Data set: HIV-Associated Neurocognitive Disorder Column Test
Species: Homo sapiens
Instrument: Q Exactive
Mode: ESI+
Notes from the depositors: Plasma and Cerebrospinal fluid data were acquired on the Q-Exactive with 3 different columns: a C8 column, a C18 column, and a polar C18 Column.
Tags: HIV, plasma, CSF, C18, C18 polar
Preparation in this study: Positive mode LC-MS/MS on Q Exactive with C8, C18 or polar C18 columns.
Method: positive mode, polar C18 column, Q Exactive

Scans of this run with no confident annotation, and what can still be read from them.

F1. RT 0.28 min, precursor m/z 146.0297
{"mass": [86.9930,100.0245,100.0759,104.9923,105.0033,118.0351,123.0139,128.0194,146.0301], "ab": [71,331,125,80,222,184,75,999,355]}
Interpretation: Probably not a sample metabolite as such: magnesium adduct ion, MgC3H8NO4+.

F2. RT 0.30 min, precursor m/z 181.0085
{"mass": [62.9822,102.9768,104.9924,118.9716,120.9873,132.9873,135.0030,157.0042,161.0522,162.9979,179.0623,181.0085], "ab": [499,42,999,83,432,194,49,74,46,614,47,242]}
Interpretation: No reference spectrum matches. No formula scored well. Mass differences fit H2O to 162.9979, C2H4O2 to 120.9873.

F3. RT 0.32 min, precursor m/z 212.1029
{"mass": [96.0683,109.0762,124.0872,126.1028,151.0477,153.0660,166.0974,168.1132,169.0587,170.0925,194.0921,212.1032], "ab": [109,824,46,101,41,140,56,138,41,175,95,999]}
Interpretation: [M+H]+ of C9H13N3O3, probably N-Acetyl-3-methylhistidine, CC(=O)NC(Cc1cncn1C)C(=O)O. Likely class: Carboxylic acids and derivatives.
Chance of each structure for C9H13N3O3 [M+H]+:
  N-Acetyl-3-methylhistidine, CC(=O)NC(Cc1cncn1C)C(=O)O (71%)
  N-Acetyl-1-methyl-histidine, CC(=O)NC(Cc1cn(C)cn1)C(=O)O (7%)
  none of these (22%)
Peak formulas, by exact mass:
  109.0762: C6H9N2+
  124.0872: C6H10N3+ loss of C3H4O3
  126.1028: C6H12N3+ loss of C3H2O3
  153.0660: C7H9N2O2+ (*C(Cc1cncn1C)C(=O)O)
  166.0974: C8H12N3O+ loss of CH2O2
  168.1132: C8H14N3O+ loss of CO2
  170.0925: C7H12N3O2+ loss of C2H2O
  194.0921: C9H12N3O2+ loss of H2O
  212.1032: C9H14N3O3+ (precursor)

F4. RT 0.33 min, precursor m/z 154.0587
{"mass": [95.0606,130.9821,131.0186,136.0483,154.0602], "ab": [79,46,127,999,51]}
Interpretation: Tentative composition C4H9N3NaO2+. The call may need more than this one scan.
Chance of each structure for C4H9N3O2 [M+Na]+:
  Creatine, CN(CC(=O)O)C(=N)N (16%)
  2-carbamimidamidopropanoic acid, CC(NC(=N)N)C(=O)O (4%)
  none of these (80%)
Peak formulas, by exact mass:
  136.0483: C4H7N3NaO+ loss of H2O
  154.0602: C4H9N3NaO2+ (precursor)

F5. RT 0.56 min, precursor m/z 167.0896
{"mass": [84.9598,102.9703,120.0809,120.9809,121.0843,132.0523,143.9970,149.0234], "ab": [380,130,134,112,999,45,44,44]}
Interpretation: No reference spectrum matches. No formula scored well. Mass differences fit CH2O2 to 121.0843.

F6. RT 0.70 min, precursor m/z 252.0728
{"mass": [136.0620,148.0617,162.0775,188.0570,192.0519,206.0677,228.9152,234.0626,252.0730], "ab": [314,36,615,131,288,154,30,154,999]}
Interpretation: [M+H]+ of C9H9N5O4, probably 2-(9H-purin-6-ylamino)butanedioic acid, O=C(O)CC(Nc1ncnc2[nH]cnc12)C(=O)O. Likely class: Carboxylic acids and derivatives.
Chance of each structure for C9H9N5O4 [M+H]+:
  2-(9H-purin-6-ylamino)butanedioic acid, O=C(O)CC(Nc1ncnc2[nH]cnc12)C(=O)O (70%)
  none of these (30%)
Peak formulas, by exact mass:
  136.0620: C5H6N5+ protonated adenine
  148.0617: C6H6N5+
  162.0775: C7H8N5+ loss of C2H2O4
  188.0570: C8H6N5O+ loss of CH2O2 + H2O
  192.0519: C7H6N5O2+ (*C(Nc1ncnc2[nH]cnc12)C(=O)O)
  206.0677: C8H8N5O2+ loss of CH2O2
  234.0626: C9H8N5O3+ loss of H2O
  252.0730: C9H10N5O4+ (precursor)

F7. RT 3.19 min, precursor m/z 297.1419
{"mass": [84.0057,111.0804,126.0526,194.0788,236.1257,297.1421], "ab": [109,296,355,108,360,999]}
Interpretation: C12H22N2NaO5+; most likely C12H22N2O5 as [M+Na]+. No structure assigned.
Chance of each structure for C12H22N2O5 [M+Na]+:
  CC(=O)CC(C)(COC(N)=O)COC(=O)NC(C)C (in silico) (13%)
  none of these (87%)
Peak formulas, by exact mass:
  84.0057: CH3NNaO2+
  111.0804: C7H11O+
  126.0526: C4H9NNaO2+
  194.0788: C8H13NNaO3+
  236.1257: C11H19NNaO3+ loss of CH3NO2
  297.1421: C12H22N2NaO5+ (precursor)

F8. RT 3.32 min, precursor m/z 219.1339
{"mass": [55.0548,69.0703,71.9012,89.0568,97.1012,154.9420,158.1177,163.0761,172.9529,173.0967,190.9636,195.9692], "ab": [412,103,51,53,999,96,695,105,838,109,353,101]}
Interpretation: Tentatively Meprobamate, CCCC(C)(COC(N)=O)COC(N)=O or a related isomer (C9H18N2O4, [M+H]+). Likely class: Carboxylic acids and derivatives.
Chance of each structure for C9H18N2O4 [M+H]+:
  Meprobamate, CCCC(C)(COC(N)=O)COC(N)=O (45%)
  none of these (55%)
Peak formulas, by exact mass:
  55.0548: C4H7+
  69.0703: C5H9+
  97.1012: C7H13+
  158.1177: C8H16NO2+ loss of CH3NO2

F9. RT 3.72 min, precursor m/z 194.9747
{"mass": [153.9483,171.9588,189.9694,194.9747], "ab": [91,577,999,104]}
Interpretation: Likely inorganic or metal-containing ion.

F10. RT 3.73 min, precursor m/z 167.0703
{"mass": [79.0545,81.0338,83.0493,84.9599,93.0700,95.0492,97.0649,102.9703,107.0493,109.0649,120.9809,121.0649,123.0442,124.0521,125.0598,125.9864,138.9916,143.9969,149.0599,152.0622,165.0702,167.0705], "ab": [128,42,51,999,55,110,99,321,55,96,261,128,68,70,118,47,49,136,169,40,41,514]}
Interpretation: C9H11O3+; most likely C9H10O3 as [M+H]+. No structure assigned. Some main peaks are unassigned, so the spectrum may be mixed.

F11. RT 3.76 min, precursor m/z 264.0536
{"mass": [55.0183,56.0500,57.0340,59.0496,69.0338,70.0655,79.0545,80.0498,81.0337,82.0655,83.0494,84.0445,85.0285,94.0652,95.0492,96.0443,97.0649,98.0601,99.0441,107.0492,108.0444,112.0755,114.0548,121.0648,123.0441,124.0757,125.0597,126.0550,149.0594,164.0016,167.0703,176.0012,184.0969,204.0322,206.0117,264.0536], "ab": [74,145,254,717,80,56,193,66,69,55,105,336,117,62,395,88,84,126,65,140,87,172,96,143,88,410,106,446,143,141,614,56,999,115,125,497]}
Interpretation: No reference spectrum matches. Ranked ion formulas (unconfirmed): C9H14NO6S+ 0.66. The first would be C9H13NO6S as [M+H]+. Assuming C9H14NO6S+: assigned ions: 206.0117 C6H8NO5S+, 204.0322 C7H10NO4S+, 184.0969 C9H14NO3+, 176.0012 C5H6NO4S+, 167.0703 C9H11O3+, 164.0016 C4H6NO4S+, 126.0550 C6H8NO2+, 125.0597 C7H9O2+, 124.0757 C7H10NO+, 123.0441 C7H7O2+, 121.0648 C8H9O+, 114.0548 C5H8NO2+, 112.0755 C6H10NO+, 108.0444 C6H6NO+, 107.0492 C7H7O+, 99.0441 C5H7O2+, 98.0601 C5H8NO+, 97.0649 C6H9O+, 96.0443 C5H6NO+, 95.0492 C6H7O+, 94.0652 C6H8N+, 85.0285 C4H5O2+, 84.0445 C4H6NO+, 83.0494 C5H7O+, 82.0655 C5H8N+, 81.0337 C5H5O+, 80.0498 C5H6N+, 79.0545 C6H7+, 70.0655 C4H8N+, 69.0338 C4H5O+, 59.0496 C3H7O+, 57.0340 C3H5O+, 56.0500 C3H6N+, 55.0183 C3H3O+. Mass differences fit C2H4O2 to 204.0322, SO3 to 184.0969.

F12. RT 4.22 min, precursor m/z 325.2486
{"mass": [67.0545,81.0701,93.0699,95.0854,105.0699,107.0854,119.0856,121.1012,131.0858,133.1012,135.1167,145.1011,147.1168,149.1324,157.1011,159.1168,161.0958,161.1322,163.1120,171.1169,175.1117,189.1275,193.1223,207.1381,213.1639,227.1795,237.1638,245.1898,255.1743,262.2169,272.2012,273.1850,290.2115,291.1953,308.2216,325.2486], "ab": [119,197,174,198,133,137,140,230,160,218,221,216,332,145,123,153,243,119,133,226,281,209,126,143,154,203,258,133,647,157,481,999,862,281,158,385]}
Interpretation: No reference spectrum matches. Ranked ion formulas (unconfirmed): C18H33N2O3+ 0.66. The first would be C18H32N2O3 as [M+H]+. Assuming C18H33N2O3+: assigned ions: 308.2216 C18H30NO3+, 290.2115 C18H28NO2+, 272.2012 C18H26NO+, 262.2169 C17H28NO+, 245.1898 C17H25O+, 227.1795 C17H23+, 213.1639 C16H21+, 207.1381 C13H19O2+, 193.1223 C12H17O2+, 175.1117 C12H15O+, 171.1169 C13H15+, 163.1120 C11H15O+, 161.1322 C12H17+, 161.0958 C11H13O+, 159.1168 C12H15+, 157.1011 C12H13+, 149.1324 C11H17+, 147.1168 C11H15+, 145.1011 C11H13+, 135.1167 C10H15+, 133.1012 C10H13+, 131.0858 C10H11+, 121.1012 C9H13+, 119.0856 C9H11+, 107.0854 C8H11+, 105.0699 C8H9+, 95.0854 C7H11+, 93.0699 C7H9+, 81.0701 C6H9+, 67.0545 C5H7+. Mass differences fit NH3 to 308.2216, H2O + NH3 to 290.2115.

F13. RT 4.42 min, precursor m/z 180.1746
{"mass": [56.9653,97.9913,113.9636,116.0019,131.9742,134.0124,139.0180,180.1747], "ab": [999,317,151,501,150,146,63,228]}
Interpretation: The ion is C12H22N+. May be an in-source fragment. Some main peaks are unassigned, so the spectrum may be mixed.

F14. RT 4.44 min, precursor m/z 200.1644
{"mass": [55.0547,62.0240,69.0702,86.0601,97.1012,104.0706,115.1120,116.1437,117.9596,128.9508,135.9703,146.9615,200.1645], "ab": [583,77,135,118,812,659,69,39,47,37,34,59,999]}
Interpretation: Tentative composition C11H22NO2+.
Peak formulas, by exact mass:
  55.0547: C4H7+
  62.0240: CH4NO2+
  69.0702: C5H9+
  86.0601: C4H8NO+
  97.1012: C7H13+
  104.0706: C4H10NO2+ loss of C7H12
  115.1120: C7H15O+ loss of C4H7NO
  116.1437: C7H18N+ loss of C4H4O2
  200.1645: C11H22NO2+ (precursor)

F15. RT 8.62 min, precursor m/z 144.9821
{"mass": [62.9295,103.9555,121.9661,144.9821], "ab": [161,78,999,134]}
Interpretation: Likely inorganic or metal-containing ion.

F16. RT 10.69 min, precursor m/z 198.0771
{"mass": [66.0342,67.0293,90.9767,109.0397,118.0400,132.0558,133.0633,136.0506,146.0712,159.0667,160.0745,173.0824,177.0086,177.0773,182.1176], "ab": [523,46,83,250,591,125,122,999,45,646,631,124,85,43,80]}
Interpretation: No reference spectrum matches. No formula scored well. Mass differences fit C5H8O4 to 66.0342. Small ions: 159.0667 C8H7N4+, 132.0558 C7H6N3+, 118.0400 C6H4N3+, 66.0342 C4H4N+.

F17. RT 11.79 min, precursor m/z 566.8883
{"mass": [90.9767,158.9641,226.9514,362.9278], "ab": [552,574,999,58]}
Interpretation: Likely inorganic or metal-containing ion.

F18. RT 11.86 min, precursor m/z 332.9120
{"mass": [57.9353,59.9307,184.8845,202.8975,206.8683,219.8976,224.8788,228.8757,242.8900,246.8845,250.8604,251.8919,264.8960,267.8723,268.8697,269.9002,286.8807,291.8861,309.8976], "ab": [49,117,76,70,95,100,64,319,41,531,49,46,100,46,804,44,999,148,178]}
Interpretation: Likely inorganic or metal-containing ion.
